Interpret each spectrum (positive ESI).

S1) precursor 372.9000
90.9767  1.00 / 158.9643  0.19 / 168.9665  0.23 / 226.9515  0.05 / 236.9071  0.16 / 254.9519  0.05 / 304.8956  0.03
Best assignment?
Likely inorganic or metal-containing ion. Estimated probability 0.80. RT 0.6 min.

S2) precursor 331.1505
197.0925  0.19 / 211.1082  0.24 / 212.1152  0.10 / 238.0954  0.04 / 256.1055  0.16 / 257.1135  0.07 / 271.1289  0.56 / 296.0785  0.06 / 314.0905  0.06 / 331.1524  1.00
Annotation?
Ranked ion formulas (unconfirmed): C14H23N2O7+ 0.57. The first would be C14H22N2O7 as [M+H]+. Under C14H23N2O7+: peaks explained: 271.1289 C12H19N2O5+, 257.1135 C11H17N2O5+, 211.1082 C10H15N2O3+, 197.0925 C9H13N2O3+. Precursor loses C2H4O2 to 271.1289. RT 1.1 min.

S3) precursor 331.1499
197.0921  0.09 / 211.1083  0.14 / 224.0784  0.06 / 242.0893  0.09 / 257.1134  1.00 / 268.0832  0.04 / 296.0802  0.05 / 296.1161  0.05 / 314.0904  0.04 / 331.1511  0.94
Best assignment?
Ion C14H23N2O7+, likely [M+H]+ of C14H22N2O7; structure open. Class: Carboxylic acids and derivatives. Estimated probability 0.89. RT 1.7 min.
Assigned peaks: 197.0921: C9H13N2O3+ (C5H10O4 lost) | 211.1083: C10H15N2O3+ (C4H8O4 lost) | 257.1134: C11H17N2O5+ (C3H6O2 lost) | 331.1511: precursor

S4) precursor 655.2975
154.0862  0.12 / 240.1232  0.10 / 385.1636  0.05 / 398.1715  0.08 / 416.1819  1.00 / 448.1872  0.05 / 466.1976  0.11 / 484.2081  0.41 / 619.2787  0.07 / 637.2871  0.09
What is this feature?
Ranked ion formulas (unconfirmed): C33H43N4O10+ 0.32. By mass alone: 154.0862 C8H12NO2+. RT 4.9 min.

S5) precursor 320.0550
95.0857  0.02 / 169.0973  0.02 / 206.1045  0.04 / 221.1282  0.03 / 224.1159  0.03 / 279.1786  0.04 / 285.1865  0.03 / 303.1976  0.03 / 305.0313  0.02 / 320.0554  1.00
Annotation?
By mass alone: 169.0973 C8H13N2O2+, 95.0857 C7H11+. RT 10.4 min.

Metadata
Source given for the study: environmental samples
Acquired on: Q Exactive
Study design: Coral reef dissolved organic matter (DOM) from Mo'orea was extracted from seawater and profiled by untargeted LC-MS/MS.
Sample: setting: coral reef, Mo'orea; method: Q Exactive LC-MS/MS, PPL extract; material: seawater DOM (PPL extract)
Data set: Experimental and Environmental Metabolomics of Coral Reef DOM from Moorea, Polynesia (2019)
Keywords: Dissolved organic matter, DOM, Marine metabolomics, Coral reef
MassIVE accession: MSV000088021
